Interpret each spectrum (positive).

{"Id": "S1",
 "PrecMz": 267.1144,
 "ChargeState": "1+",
 "ms2": [[55.0549, 161, "C4H7+"], [65.0393, 247, "C5H5+"], [67.0549, 151, "C5H7+"], [69.0705, 229, "C5H9+"], [79.0548, 680, "C6H7+"], [81.0704, 999, "C6H9+"], [91.0547, 368, "C7H7+"], [93.0703, 190, "C7H9+"], [95.0495, 150, "C6H7O+"], [99.0809, 160, "C6H11O+"], [103.0546, 300, "C8H7+"], [105.0703, 468, "C8H9+"], [107.0495, 161, "C7H7O+"], [109.0651, 247, "C7H9O+"], [119.0859, 165, "C9H11+"], [129.0701, 221, "C10H9+"], [143.0857, 186, "C11H11+"], [267.1144, 305, "C15H20ClO2+ (precursor)"]]}
-> Ion formula probably C15H20ClO2+. Estimated probability 0.69. Observed at 10.0 min.

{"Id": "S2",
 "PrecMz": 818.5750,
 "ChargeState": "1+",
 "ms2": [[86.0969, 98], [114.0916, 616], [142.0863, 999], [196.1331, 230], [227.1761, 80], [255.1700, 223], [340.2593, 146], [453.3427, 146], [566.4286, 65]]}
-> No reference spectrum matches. No confident formula. Small ions: 142.0863 C7H12NO2+, 114.0916 C6H12NO+, 86.0969 C5H12N+. Observed at 9.6 min.

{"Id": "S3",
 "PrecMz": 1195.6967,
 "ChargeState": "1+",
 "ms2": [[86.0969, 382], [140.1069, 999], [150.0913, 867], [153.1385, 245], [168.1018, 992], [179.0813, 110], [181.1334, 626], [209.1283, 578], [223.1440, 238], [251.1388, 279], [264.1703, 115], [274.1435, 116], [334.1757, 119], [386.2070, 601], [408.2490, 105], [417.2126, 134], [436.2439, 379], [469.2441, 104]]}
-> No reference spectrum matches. No confident formula. Small ions: 150.0913 C9H12NO+, 140.1069 C8H14NO+, 86.0969 C5H12N+. Commonly read as 86.0969 (leucine or isoleucine immonium), though other structures fit. Observed at 9.9 min.

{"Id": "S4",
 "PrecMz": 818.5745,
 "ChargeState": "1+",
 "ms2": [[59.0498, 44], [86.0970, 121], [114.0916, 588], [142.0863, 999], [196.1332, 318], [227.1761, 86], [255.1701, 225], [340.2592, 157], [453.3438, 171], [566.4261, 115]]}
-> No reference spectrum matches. No confident formula. Small ions: 142.0863 C7H12NO2+, 114.0916 C6H12NO+, 86.0970 C5H12N+. Observed at 9.7 min.

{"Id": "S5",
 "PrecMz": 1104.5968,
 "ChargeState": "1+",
 "ms2": [[86.0969, 482, "C5H12N+"], [124.1122, 83, "C8H14N+"], [140.1070, 999, "C8H14NO+"], [150.0913, 864, "C9H12NO+"], [153.1385, 262, "C9H17N2+"], [168.1019, 959, "C9H14NO2+"], [179.0815, 99, "C9H11N2O2+"], [181.1334, 635, "C10H17N2O+"], [209.1284, 610, "C11H17N2O2+"], [223.1440, 226, "C12H19N2O2+"], [241.1547, 72, "C12H21N2O3+"], [251.1388, 229, "C13H19N2O3+"], [264.1707, 106, "C14H22N3O2+"], [274.1436, 111, "C16H20NO3+"], [292.1653, 93], [386.2072, 355, "C19H26N6O3+•"], [417.2131, 114], [436.2437, 148]]}
-> Ion formula probably C56H82N9O14+. Estimated probability 0.57. Observed at 9.8 min.

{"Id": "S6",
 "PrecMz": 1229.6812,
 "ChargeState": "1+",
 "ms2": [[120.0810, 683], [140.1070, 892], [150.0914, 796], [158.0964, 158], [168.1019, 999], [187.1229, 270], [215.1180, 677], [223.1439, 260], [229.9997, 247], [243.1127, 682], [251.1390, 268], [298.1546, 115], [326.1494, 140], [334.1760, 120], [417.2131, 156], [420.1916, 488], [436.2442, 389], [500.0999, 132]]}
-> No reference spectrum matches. No confident formula. Small ions: 158.0964 C11H12N+, 150.0914 C9H12NO+, 140.1070 C8H14NO+, 120.0810 C8H10N+. Commonly read as 120.0810 (phenylalanine immonium), though other structures fit. Observed at 9.9 min.

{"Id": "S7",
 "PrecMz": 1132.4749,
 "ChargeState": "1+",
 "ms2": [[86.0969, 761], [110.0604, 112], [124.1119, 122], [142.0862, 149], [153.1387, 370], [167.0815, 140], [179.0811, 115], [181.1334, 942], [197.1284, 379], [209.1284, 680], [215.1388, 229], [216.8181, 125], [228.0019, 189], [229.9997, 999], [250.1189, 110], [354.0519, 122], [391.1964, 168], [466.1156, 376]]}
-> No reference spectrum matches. No confident formula. Small ions: 167.0815 C8H11N2O2+, 153.1387 C9H17N2+, 142.0862 C7H12NO2+, 110.0604 C6H8NO+, 86.0969 C5H12N+. Commonly read as 86.0969 (leucine or isoleucine immonium), though other structures fit. Observed at 9.9 min.

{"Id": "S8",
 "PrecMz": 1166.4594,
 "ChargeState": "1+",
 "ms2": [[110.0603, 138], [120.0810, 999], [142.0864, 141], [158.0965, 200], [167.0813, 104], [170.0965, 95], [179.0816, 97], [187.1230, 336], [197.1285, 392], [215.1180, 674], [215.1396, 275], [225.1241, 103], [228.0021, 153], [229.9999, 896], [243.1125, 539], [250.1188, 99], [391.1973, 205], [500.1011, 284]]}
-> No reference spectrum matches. No confident formula. Small ions: 170.0965 C12H12N+, 158.0965 C11H12N+, 142.0864 C7H12NO2+, 120.0810 C8H10N+, 110.0603 C6H8NO+. Commonly read as 120.0810 (phenylalanine immonium), though other structures fit. Observed at 10.1 min.

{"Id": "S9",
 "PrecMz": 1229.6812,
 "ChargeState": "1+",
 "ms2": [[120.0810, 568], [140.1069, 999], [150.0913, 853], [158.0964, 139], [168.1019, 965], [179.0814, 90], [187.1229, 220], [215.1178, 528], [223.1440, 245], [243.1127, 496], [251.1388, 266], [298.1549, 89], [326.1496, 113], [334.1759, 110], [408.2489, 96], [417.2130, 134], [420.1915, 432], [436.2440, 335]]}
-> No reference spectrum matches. No confident formula. Small ions: 158.0964 C11H12N+, 150.0913 C9H12NO+, 140.1069 C8H14NO+, 120.0810 C8H10N+. Commonly read as 120.0810 (phenylalanine immonium), though other structures fit. Observed at 10.0 min.

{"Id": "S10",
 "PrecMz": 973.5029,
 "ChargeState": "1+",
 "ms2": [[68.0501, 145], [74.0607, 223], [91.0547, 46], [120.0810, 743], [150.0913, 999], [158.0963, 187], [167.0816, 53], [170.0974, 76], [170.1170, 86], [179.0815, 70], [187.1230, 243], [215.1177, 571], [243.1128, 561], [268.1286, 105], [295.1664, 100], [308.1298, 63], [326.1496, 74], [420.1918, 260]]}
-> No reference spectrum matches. No confident formula. Small ions: 170.0974 C12H12N+, 167.0816 C8H11N2O2+, 150.0913 C9H12NO+, 120.0810 C8H10N+. Commonly read as 120.0810 (phenylalanine immonium), though other structures fit. Observed at 9.7 min.

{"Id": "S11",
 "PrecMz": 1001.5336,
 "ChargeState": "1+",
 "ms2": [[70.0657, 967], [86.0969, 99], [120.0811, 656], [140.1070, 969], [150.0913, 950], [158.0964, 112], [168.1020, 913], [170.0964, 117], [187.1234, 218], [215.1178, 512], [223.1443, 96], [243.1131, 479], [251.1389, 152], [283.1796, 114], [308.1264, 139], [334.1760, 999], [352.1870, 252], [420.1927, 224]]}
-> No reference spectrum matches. No confident formula. Small ions: 170.0964 C12H12N+, 158.0964 C11H12N+, 150.0913 C9H12NO+, 140.1070 C8H14NO+, 120.0811 C8H10N+, 86.0969 C5H12N+, 70.0657 C4H8N+. Commonly read as 120.0811 (phenylalanine immonium), 70.0657 (proline immonium), though other structures fit. Observed at 9.5 min.

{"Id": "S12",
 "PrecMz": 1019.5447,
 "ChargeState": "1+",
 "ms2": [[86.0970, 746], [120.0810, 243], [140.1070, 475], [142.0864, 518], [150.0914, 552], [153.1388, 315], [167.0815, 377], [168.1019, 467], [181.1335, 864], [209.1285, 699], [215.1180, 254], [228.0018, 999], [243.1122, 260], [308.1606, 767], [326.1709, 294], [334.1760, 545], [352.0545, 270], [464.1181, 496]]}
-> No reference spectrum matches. No confident formula. Small ions: 167.0815 C8H11N2O2+, 153.1388 C9H17N2+, 150.0914 C9H12NO+, 142.0864 C7H12NO2+, 140.1070 C8H14NO+, 120.0810 C8H10N+, 86.0970 C5H12N+. Commonly read as 120.0810 (phenylalanine immonium), 86.0970 (leucine or isoleucine immonium), though other structures fit. Observed at 9.4 min.

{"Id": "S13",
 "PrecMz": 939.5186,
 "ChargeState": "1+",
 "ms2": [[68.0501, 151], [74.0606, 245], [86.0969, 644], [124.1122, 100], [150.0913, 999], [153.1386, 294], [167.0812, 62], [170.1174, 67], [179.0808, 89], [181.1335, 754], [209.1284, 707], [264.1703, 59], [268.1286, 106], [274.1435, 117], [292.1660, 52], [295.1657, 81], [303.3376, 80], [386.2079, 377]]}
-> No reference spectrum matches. No confident formula. Small ions: 153.1386 C9H17N2+, 150.0913 C9H12NO+, 124.1122 C8H14N+, 86.0969 C5H12N+, 74.0606 C3H8NO+, 68.0501 C4H6N+. Commonly read as 86.0969 (leucine or isoleucine immonium), though other structures fit. Observed at 9.5 min.

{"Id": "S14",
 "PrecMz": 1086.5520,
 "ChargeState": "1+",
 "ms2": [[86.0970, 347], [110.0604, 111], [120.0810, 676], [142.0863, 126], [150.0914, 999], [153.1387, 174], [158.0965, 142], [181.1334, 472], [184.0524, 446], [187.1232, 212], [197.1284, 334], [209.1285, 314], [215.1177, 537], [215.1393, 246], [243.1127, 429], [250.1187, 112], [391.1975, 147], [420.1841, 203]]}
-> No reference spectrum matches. No confident formula. Small ions: 158.0965 C11H12N+, 153.1387 C9H17N2+, 150.0914 C9H12NO+, 142.0863 C7H12NO2+, 120.0810 C8H10N+, 110.0604 C6H8NO+, 86.0970 C5H12N+. Commonly read as 120.0810 (phenylalanine immonium), 86.0970 (leucine or isoleucine immonium), though other structures fit. Observed at 9.6 min.

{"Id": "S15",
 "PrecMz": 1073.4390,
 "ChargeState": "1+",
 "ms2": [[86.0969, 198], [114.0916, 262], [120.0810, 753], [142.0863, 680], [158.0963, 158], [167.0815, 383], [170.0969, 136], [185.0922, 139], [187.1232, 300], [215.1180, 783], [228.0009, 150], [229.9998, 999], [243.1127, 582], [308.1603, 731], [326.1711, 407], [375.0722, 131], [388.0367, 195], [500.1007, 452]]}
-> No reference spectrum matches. No confident formula. Small ions: 170.0969 C12H12N+, 167.0815 C8H11N2O2+, 142.0863 C7H12NO2+, 120.0810 C8H10N+, 114.0916 C6H12NO+, 86.0969 C5H12N+. Commonly read as 120.0810 (phenylalanine immonium), 86.0969 (leucine or isoleucine immonium), though other structures fit. Observed at 9.6 min.

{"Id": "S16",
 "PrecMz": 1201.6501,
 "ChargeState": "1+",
 "ms2": [[120.0810, 582, "C8H10N+"], [140.1070, 999, "C8H14NO+"], [150.0914, 811, "C9H12NO+"], [158.0965, 132, "C11H12N+"], [168.1019, 952, "C9H14NO2+"], [179.0816, 79, "C9H11N2O2+"], [187.1229, 224, "C12H15N2+"], [215.1179, 460, "C13H15N2O+"], [223.1441, 225, "C12H19N2O2+"], [243.1129, 520, "C14H15N2O2+"], [251.1390, 255, "C13H19N2O3+"], [298.1555, 96, "C17H20N3O2+"], [326.1494, 109, "C16H18N6O2+•"], [334.1762, 104, "C17H24N3O4+"], [408.2483, 100, "C17H30N9O3+"], [417.2137, 131], [420.1917, 426], [436.2438, 342]]}
-> Ion formula probably C61H89N10O15+. Estimated probability 0.52. Observed at 10.0 min.

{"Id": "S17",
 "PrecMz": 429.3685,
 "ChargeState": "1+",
 "ms2": [[60.0815, 263, "C3H10N+"], [69.0705, 72, "C5H9+"], [70.0658, 616, "C4H8N+"], [71.0498, 277, "C4H7O+"], [74.0243, 142, "C2H4NO2+"], [83.0860, 65, "C6H11+"], [88.0761, 112, "C4H10NO+"], [91.0581, 48], [97.1015, 51, "C7H13+"], [112.0759, 129, "C6H10NO+"], [114.0552, 41, "C5H8NO2+"], [116.0709, 999, "C5H10NO2+"], [158.0812, 308, "C7H12NO3+"], [352.2843, 188], [370.2950, 341], [429.3684, 894, "C24H49N2O4+ (precursor)"]]}
-> Ion formula probably C24H49N2O4+. Likely class: Carboxylic acids and derivatives. Estimated probability 0.70. Observed at 10.0 min.

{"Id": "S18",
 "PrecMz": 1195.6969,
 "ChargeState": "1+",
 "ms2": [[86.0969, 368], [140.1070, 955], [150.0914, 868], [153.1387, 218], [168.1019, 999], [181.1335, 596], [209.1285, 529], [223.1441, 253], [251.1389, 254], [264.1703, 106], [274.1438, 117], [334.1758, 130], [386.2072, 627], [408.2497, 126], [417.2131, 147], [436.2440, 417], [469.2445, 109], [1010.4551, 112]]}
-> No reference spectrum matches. No confident formula. Small ions: 153.1387 C9H17N2+, 150.0914 C9H12NO+, 140.1070 C8H14NO+, 86.0969 C5H12N+. Commonly read as 86.0969 (leucine or isoleucine immonium), though other structures fit. Observed at 10.0 min.

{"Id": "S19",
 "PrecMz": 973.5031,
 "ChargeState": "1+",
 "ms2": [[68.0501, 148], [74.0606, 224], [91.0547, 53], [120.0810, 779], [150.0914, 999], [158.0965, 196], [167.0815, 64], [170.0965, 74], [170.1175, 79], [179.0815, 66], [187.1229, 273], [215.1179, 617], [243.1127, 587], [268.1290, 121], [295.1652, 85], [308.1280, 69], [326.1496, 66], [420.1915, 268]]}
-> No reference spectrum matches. No confident formula. Small ions: 170.1175 C9H16NO2+, 170.0965 C12H12N+, 167.0815 C8H11N2O2+, 158.0965 C11H12N+, 150.0914 C9H12NO+, 120.0810 C8H10N+, 91.0547 C7H7+, 74.0606 C3H8NO+, 68.0501 C4H6N+. Commonly read as 120.0810 (phenylalanine immonium), though other structures fit. Observed at 9.6 min.

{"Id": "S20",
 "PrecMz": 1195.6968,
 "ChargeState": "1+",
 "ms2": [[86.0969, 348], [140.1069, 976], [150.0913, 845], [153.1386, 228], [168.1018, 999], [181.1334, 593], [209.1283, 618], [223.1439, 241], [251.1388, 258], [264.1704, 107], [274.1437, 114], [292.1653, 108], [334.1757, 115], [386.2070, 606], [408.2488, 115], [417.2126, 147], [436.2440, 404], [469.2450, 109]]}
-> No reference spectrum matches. No confident formula. Small ions: 153.1386 C9H17N2+, 150.0913 C9H12NO+, 140.1069 C8H14NO+, 86.0969 C5H12N+. Commonly read as 86.0969 (leucine or isoleucine immonium), though other structures fit. Observed at 9.8 min.

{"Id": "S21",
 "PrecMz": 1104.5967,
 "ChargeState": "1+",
 "ms2": [[86.0969, 460, "C5H12N+"], [124.1121, 88, "C8H14N+"], [140.1069, 999, "C8H14NO+"], [150.0912, 856, "C9H12NO+"], [153.1385, 244, "C9H17N2+"], [168.1018, 997, "C9H14NO2+"], [179.0814, 102, "C9H11N2O2+"], [181.0969, 72, "C9H13N2O2+"], [181.1333, 659, "C10H17N2O+"], [209.1283, 599, "C11H17N2O2+"], [223.1439, 227, "C12H19N2O2+"], [251.1387, 244], [264.1703, 107, "C12H20N6O+•"], [274.1434, 110, "C14H18N4O2+•"], [292.1652, 91], [386.2069, 350], [417.2129, 109, "C20H33O9+"], [436.2439, 151]]}
-> Ion formula probably C56H82N9O14+. Estimated probability 0.57. Observed at 9.9 min.

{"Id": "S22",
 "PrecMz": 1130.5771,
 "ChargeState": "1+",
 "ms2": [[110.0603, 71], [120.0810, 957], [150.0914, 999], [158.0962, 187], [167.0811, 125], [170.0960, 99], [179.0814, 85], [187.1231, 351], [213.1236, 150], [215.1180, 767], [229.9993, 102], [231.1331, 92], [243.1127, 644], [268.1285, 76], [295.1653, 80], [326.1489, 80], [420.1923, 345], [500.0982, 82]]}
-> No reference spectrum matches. No confident formula. Small ions: 150.0914 C9H12NO+, 120.0810 C8H10N+, 110.0603 C6H8NO+. Commonly read as 120.0810 (phenylalanine immonium), though other structures fit. Observed at 9.5 min.

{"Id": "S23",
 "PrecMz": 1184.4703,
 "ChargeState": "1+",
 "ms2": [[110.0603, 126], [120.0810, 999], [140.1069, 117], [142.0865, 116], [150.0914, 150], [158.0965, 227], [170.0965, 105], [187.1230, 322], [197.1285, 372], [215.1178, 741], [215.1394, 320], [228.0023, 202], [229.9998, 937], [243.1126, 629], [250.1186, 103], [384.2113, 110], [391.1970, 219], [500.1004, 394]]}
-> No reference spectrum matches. No confident formula. Small ions: 170.0965 C12H12N+, 158.0965 C11H12N+, 150.0914 C9H12NO+, 142.0865 C7H12NO2+, 120.0810 C8H10N+, 110.0603 C6H8NO+. Commonly read as 120.0810 (phenylalanine immonium), though other structures fit. Observed at 10.0 min.

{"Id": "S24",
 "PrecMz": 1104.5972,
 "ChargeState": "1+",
 "ms2": [[86.0969, 408, "C5H12N+"], [124.1123, 72, "C8H14N+"], [140.1070, 999, "C8H14NO+"], [150.0914, 852, "C9H12NO+"], [153.1387, 232, "C9H17N2+"], [168.1019, 898, "C9H14NO2+"], [179.0815, 102, "C9H11N2O2+"], [181.0974, 65, "C9H13N2O2+"], [181.1336, 616, "C10H17N2O+"], [209.1285, 513, "C11H17N2O2+"], [223.1440, 203, "C12H19N2O2+"], [251.1390, 222, "C13H19N2O3+"], [264.1702, 86], [274.1436, 108, "C16H20NO3+"], [292.1659, 77, "C15H22N3O3+"], [386.2074, 278], [417.2140, 87], [436.2439, 114]]}
-> Ion formula probably C56H82N9O14+. Estimated probability 0.57. Observed at 10.1 min.

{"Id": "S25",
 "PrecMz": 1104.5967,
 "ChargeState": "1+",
 "ms2": [[86.0969, 435, "C5H12N+"], [124.1122, 84, "C8H14N+"], [140.1069, 970, "C8H14NO+"], [150.0913, 854, "C9H12NO+"], [153.1386, 257, "C9H17N2+"], [168.1018, 999, "C9H14NO2+"], [179.0814, 110, "C9H11N2O2+"], [181.1334, 635, "C10H17N2O+"], [209.1284, 600, "C11H17N2O2+"], [223.1440, 229, "C12H19N2O2+"], [241.1545, 72, "C12H21N2O3+"], [251.1388, 254, "C13H19N2O3+"], [264.1704, 103, "C14H22N3O2+"], [274.1435, 112], [292.1653, 102, "C13H20N6O2+•"], [386.2071, 349, "C19H26N6O3+•"], [417.2130, 113, "C20H33O9+"], [436.2440, 151, "C20H32N6O5+•"]]}
-> Ion formula probably C56H82N9O14+. Estimated probability 0.57. Observed at 10.0 min.

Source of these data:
Organism or sample type: Rivularia sp.
MS platform: Q Exactive HF
Material: cyanobacterial biofilm crude extract
Study: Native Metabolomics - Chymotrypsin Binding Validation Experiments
